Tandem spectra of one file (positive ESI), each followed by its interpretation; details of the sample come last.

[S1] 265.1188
81.0704 (313) "C6H9+"
93.0704 (403) "C7H9+"
95.0860 (312) "C7H11+"
99.0445 (391) "C5H7O2+"
107.0859 (424) "C8H11+"
119.0857 (307) "C9H11+"
135.0806 (1000) "C9H11O+"
187.1118 (348)
205.1222 (329)
247.1328 (641)
Assignment: Best ion formula, uncertain: C13H17N2O4+. A better scan would help confirm this. Estimated probability 0.85. Retention 5.3 min.

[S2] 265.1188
55.0550 (273) "C4H7+"
93.0703 (339) "C7H9+"
95.0495 (289) "C6H7O+"
99.0445 (415) "C5H7O2+"
107.0858 (309) "C8H11+"
109.0651 (262) "C7H9O+"
135.0805 (1000) "C9H11O+"
187.1117 (361)
205.1221 (269)
247.1327 (671)
Assignment: Likely Phenylacetylglutamine, NC(=O)CCC(NC(=O)Cc1ccccc1)C(=O)O (C13H16N2O4, [M+H]+). Likely class: Carboxylic acids and derivatives. A better scan would help confirm this. Estimated probability 0.75. Retention 5.2 min.
Candidates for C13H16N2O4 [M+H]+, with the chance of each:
- Phenylacetylglutamine, NC(=O)CCC(NC(=O)Cc1ccccc1)C(=O)O, p=0.75
- none of these, p=0.25

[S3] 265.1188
55.0550 (233) "C4H7+"
93.0703 (237) "C7H9+"
99.0444 (326) "C5H7O2+"
105.0702 (218) "C8H9+"
107.0859 (269) "C8H11+"
119.0857 (206) "C9H11+"
135.0805 (1000) "C9H11O+"
187.1118 (313)
205.1221 (244)
247.1326 (597)
Assignment: Best ion formula, uncertain: C13H17N2O4+. A better scan would help confirm this. Estimated probability 0.85. Retention 5.2 min.

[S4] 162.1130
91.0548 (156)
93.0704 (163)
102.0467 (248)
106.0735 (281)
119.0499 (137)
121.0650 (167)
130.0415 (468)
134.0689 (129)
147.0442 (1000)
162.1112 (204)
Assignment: The ion is C7H16NO3+. Some main peaks are unassigned, so the spectrum may be mixed. Retention 5.3 min.

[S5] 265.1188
55.0550 (274) "C4H7+"
93.0703 (309) "C7H9+"
95.0496 (237) "C6H7O+"
95.0860 (234) "C7H11+"
99.0445 (332) "C5H7O2+"
107.0859 (281) "C8H11+"
109.0651 (239) "C7H9O+"
135.0806 (1000) "C9H11O+"
187.1118 (278)
247.1327 (605)
Assignment: Best ion formula, uncertain: C13H17N2O4+. A better scan would help confirm this. Estimated probability 0.85. Retention 5.3 min.

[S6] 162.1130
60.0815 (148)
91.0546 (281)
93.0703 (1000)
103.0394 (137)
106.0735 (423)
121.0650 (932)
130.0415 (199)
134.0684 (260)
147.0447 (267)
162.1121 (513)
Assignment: The ion is C7H16NO3+. Retention 5.2 min.

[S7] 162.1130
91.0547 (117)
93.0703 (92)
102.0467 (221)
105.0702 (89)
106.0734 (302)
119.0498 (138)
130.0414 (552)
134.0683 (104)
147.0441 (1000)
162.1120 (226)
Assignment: The ion is C7H16NO3+. Some main peaks are unassigned, so the spectrum may be mixed. Retention 5.3 min.

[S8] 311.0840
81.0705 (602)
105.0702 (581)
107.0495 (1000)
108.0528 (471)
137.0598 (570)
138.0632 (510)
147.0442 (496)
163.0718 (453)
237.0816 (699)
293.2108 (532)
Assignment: Small ions: 105.0702 C8H9+, 81.0705 C6H9+. Retention 5.3 min.

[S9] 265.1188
81.0705 (503) "C6H9+"
93.0703 (500) "C7H9+"
95.0497 (388) "C6H7O+"
95.0860 (405) "C7H11+"
99.0445 (515) "C5H7O2+"
107.0859 (446) "C8H11+"
135.0806 (1000) "C9H11O+"
187.1118 (395)
205.1223 (433)
247.1329 (779)
Assignment: Best ion formula, uncertain: C13H17N2O4+. A better scan would help confirm this. Estimated probability 0.85. Retention 5.3 min.

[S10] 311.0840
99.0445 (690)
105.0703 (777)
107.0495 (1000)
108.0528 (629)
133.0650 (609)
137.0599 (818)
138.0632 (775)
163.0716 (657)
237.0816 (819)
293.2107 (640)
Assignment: Small ions: 105.0703 C8H9+. Retention 5.3 min.

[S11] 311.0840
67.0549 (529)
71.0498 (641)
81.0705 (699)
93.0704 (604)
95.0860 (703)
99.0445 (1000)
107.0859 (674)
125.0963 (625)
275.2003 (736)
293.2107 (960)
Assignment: Small ions: 107.0859 C8H11+, 95.0860 C7H11+, 93.0704 C7H9+, 81.0705 C6H9+, 71.0498 C4H7O+, 67.0549 C5H7+. Retention 5.2 min.

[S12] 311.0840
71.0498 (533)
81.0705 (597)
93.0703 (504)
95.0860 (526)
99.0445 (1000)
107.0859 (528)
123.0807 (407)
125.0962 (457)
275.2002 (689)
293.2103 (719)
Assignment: Small ions: 107.0859 C8H11+, 95.0860 C7H11+, 93.0703 C7H9+, 81.0705 C6H9+, 71.0498 C4H7O+. Retention 5.2 min.

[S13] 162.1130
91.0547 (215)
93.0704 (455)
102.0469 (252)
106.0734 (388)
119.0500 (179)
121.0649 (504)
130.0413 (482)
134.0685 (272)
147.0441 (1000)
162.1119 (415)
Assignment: The ion is C7H16NO3+. Some main peaks are unassigned, so the spectrum may be mixed. Retention 5.3 min.

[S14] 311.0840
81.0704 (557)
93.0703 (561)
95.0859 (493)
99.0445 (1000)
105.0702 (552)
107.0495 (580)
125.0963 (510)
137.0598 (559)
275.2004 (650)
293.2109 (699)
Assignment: Small ions: 105.0702 C8H9+, 95.0859 C7H11+, 93.0703 C7H9+, 81.0704 C6H9+. Retention 5.2 min.

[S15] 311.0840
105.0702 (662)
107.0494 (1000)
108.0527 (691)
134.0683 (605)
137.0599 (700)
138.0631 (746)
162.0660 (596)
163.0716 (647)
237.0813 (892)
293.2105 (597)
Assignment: Small ions: 105.0702 C8H9+. Retention 5.3 min.

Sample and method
Source given for the study: chemicals
Mass spectrometer: Q Exactive Plus
Time: 45 min
Material: hydroxybupropion
Setting: Metal surface
Dose: 0.01 uM
Data set: Swabbing Project Massive Documents data
